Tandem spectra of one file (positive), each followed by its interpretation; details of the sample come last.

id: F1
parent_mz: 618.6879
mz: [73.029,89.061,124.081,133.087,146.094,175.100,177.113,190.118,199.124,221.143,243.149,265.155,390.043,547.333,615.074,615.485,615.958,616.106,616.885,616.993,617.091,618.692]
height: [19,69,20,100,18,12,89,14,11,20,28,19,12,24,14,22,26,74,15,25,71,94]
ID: Fragments with one fitting formula: 133.087 C6H13O3+, 89.061 C4H9O2+, 73.029 C3H5O2+. No formula scored well. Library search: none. It comes off at 19 s.

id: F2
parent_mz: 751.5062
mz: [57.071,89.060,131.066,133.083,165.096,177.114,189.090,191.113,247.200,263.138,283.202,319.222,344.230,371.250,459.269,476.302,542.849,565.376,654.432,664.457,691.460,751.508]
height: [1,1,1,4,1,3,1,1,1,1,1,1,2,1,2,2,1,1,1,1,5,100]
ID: Fragments with one fitting formula: 89.060 C4H9O2+, 57.071 C4H9+. No formula scored well. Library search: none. It comes off at 135 s.

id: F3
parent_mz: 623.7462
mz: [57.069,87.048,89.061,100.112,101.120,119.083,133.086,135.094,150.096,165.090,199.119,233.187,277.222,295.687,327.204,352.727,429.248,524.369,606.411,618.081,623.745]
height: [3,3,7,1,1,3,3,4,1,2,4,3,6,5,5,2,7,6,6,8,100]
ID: Fragments with one fitting formula: 100.112 C6H14N+, 57.069 C4H9+. No formula scored well. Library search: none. It comes off at 137 s.

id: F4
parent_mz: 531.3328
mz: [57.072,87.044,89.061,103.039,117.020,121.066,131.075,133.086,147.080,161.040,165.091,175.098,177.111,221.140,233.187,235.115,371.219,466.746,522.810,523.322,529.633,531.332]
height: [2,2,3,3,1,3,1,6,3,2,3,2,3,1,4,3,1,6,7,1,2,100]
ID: Fragments with one fitting formula: 121.066 C8H9O+, 103.039 C4H7O3+, 89.061 C4H9O2+, 87.044 C4H7O2+. No formula scored well. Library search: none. It comes off at 36 s.

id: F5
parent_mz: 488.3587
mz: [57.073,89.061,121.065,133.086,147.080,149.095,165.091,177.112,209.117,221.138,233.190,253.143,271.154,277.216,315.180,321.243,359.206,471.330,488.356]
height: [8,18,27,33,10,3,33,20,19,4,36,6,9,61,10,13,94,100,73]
ion: [null,null,"C8H9O+",null,"C10H11O+",null,"C10H13O2+",null,"C12H17O3+",null,"C16H25O+","C14H21O4+","C14H23O5+",null,"C16H27O6+ loss of C10H23NO",null,"C18H31O7+ loss of C8H19N","C26H47O7+ loss of NH3","precursor"]
ID: [M+NH4]+ of C26H46O7; a weak lead is CC(C)(C)CC(C)(C)c1ccc(OCCOCCOCCOCCOCCOCCO)cc1 or something close to it. Likely class: Benzene and substituted derivatives. (p = 0.53). It comes off at 72 s.
Candidates for C26H46O7 [M+NH4]+, with the chance of each: CC(C)(C)CC(C)(C)c1ccc(OCCOCCOCCOCCOCCOCCO)cc1, p=0.45 | other, p=0.55

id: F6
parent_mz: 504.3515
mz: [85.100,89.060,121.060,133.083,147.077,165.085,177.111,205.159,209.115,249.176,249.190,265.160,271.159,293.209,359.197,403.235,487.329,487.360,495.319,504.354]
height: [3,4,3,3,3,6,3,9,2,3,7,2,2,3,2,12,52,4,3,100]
ion: [null,"C4H9O2+",null,null,null,null,null,"C14H21O+",null,null,null,null,null,null,null,"C20H35O8+ loss of C6H15N","C26H47O8+ loss of NH3",null,null,"precursor"]
ID: Best ion formula, uncertain: C26H50NO8+. This spectrum alone may not be enough to confirm it. (p = 0.56). It comes off at 46 s.

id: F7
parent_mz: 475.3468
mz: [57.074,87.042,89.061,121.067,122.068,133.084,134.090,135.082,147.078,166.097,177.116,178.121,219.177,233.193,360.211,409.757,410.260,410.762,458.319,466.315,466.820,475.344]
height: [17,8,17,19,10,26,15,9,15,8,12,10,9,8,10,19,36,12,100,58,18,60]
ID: Precursor loses NH3 to 458.319. Fragments with one fitting formula: 89.061 C4H9O2+. No formula scored well. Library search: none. It comes off at 56 s.

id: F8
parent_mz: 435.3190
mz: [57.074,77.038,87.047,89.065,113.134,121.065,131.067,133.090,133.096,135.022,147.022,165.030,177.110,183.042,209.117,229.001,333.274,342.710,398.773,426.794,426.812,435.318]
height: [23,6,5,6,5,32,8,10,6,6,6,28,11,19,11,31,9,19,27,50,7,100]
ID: Fragments with one fitting formula: 113.134 C8H17+, 77.038 C6H5+. No formula scored well. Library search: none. It comes off at 112 s.

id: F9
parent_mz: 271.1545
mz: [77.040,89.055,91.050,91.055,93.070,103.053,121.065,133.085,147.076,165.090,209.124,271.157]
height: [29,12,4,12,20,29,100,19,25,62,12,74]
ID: Candidate ion formulas, none certain: C14H23O5+, score 0.55. The first would be C14H22O5 as [M+H]+. Under C14H23O5+: assigned ions: 165.090 C10H13O2+, 133.085 C6H13O3+, 121.065 C8H9O+, 93.070 C7H9+, 91.055 C7H7+. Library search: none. It comes off at 71 s.

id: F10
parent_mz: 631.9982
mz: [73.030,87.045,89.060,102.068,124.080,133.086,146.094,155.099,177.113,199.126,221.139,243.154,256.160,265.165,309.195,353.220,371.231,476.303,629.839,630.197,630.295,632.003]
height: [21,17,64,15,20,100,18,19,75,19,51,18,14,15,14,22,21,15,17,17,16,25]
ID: Fragments with one fitting formula: 89.060 C4H9O2+, 87.045 C4H7O2+. No formula scored well. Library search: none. It comes off at 19 s.

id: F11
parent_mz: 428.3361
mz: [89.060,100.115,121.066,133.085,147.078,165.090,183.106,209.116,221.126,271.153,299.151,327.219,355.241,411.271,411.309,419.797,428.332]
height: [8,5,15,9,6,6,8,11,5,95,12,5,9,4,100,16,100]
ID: Precursor loses NH3 to 411.309. Candidate ion formulas, none certain: C24H46NO5+, score 0.90. The first would be C24H42O5 as [M+NH4]+. Under C24H46NO5+: peaks explained: 411.309 C24H43O5+, 327.219 C18H31O5+, 271.153 C14H23O5+, 209.116 C12H17O3+, 165.090 C10H13O2+, 121.066 C8H9O+. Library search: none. It comes off at 100 s.

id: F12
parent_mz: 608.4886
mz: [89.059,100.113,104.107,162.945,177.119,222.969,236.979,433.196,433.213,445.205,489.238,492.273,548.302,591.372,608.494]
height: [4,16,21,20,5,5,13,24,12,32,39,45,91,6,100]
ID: Fragments with one fitting formula: 104.107 C5H14NO+, 100.113 C6H14N+. No formula scored well. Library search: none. It comes off at 120 s.

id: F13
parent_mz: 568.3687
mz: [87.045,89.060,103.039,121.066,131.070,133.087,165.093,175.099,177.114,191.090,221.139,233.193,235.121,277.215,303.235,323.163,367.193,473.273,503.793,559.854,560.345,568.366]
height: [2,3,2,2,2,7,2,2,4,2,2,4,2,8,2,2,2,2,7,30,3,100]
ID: Fragments with one fitting formula: 133.087 C6H13O3+, 121.066 C8H9O+, 103.039 C4H7O3+, 89.060 C4H9O2+, 87.045 C4H7O2+. No formula scored well. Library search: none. It comes off at 39 s.

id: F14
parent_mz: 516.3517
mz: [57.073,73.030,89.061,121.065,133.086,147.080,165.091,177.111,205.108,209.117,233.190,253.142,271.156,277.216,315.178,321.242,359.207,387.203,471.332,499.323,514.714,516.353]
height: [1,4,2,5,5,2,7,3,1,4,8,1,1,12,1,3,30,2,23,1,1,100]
ion: [null,null,null,"C8H9O+",null,"C10H11O+","C10H13O2+",null,null,"C12H17O3+","C16H25O+",null,null,"C18H29O2+",null,"C20H33O3+ loss of C7H17NO5","C18H31O7+ loss of C9H19NO","C19H31O8+ loss of C8H19N","C26H47O7+ loss of CH3NO",null,null,"precursor"]
ID: Best ion formula, uncertain: C27H50NO8+. (p = 0.69). It comes off at 80 s.
Candidates for C27H46O8 [M+NH4]+, with the chance of each: CC(C)(C)CC(C)(C)c1ccc(OCCOCCOCCOCCOCCOCCOC=O)cc1 (in silico), p=0.17 | other, p=0.83

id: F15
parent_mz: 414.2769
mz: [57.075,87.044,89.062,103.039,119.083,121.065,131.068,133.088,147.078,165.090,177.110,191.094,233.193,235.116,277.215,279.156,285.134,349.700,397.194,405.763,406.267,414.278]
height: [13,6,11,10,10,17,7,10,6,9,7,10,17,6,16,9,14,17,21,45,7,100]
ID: Fragments with one fitting formula: 103.039 C4H7O3+, 87.044 C4H7O2+. No formula scored well. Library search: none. It comes off at 51 s.

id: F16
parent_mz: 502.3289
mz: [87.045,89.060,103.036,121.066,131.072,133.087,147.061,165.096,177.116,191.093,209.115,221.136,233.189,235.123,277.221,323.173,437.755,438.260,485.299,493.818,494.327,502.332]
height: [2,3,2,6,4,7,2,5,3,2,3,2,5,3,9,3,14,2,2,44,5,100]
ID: Fragments with one fitting formula: 133.087 C6H13O3+, 121.066 C8H9O+, 89.060 C4H9O2+, 87.045 C4H7O2+. No formula scored well. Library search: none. It comes off at 49 s.

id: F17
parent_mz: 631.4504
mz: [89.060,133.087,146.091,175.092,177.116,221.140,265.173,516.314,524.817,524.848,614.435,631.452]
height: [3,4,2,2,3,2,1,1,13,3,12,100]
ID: Fragments with one fitting formula: 146.091 C5H12N3O2+, 89.060 C4H9O2+. No formula scored well. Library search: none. It comes off at 108 s.

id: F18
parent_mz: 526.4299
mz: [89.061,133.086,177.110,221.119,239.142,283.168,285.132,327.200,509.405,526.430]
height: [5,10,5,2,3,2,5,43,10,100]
ion: [null,null,null,null,null,null,null,"C14H31O8+ loss of C13H29N","C27H57O8+ loss of NH3","precursor"]
ID: Likely formula C27H56O8 ([M+NH4]+, ion C27H60NO8+). Likely class: Organooxygen compounds. (p = 0.89). It comes off at 115 s.

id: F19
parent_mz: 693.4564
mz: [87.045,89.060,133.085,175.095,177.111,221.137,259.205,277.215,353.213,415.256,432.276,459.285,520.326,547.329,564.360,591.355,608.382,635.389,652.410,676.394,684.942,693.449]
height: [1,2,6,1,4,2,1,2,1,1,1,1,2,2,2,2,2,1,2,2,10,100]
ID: Fragments with one fitting formula: 89.060 C4H9O2+, 87.045 C4H7O2+. No formula scored well. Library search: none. It comes off at 34 s.

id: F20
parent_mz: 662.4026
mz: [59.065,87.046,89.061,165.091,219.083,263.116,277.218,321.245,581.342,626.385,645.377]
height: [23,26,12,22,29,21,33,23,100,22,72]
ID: Precursor loses NH3 to 645.377, 2 H2O to 626.385. Candidate ion formulas, none certain: C38H57NNaO7+, score 0.22; C41H54F2NO4+, score 0.09. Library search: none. It comes off at 68 s.

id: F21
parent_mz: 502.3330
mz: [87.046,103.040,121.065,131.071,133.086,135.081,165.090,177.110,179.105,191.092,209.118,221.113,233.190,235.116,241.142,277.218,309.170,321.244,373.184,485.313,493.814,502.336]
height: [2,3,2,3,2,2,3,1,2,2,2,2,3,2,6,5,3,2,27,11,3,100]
ion: [null,"C4H7O3+","C8H9O+","C6H11O3+","C6H13O3+","C9H11O+","C10H13O2+",null,null,"C8H15O5+","C12H17O3+",null,"C16H25O+",null,"C13H21O4+","C18H29O2+",null,"C20H33O3+ loss of C6H15NO5","C18H29O8+ loss of C8H19N","C26H45O8+ loss of NH3",null,"precursor"]
ID: Tentatively CC(C)(C)CC(C)(C)c1ccc(OCCOCCOCCOCCOCCOCC(=O)O)cc1 (C26H44O8, [M+NH4]+). Likely class: Benzene and substituted derivatives. (p = 0.56). It comes off at 29 s.
Candidates for C26H44O8 [M+NH4]+, with the chance of each: CC(C)(C)CC(C)(C)c1ccc(OCCOCCOCCOCCOCCOCC(=O)O)cc1, p=0.56 | CCCCCCCCc1ccc(OCCOCCOCCOCCOCCOCC(=O)O)cc1, p=0.09 | CCCCCC(C)(C)c1ccc(OCCOCCOCCOCCOCCOCC(=O)O)cc1, p=0.08 | other, p=0.27

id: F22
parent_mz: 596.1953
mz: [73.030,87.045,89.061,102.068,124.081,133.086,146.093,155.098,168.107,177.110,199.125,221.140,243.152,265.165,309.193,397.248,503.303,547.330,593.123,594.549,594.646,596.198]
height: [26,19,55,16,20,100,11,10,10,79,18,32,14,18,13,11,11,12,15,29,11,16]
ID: Fragments with one fitting formula: 89.061 C4H9O2+, 87.045 C4H7O2+. No formula scored well. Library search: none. It comes off at 18 s.

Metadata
Sample origin: Rattus norvegicus
Sample metadata: strain: low capacity runner (LCR); method: positive mode; treatment: 10 minutes exercise; material: isolated skeletal muscle mitochondria (gastrocnemius)
Study: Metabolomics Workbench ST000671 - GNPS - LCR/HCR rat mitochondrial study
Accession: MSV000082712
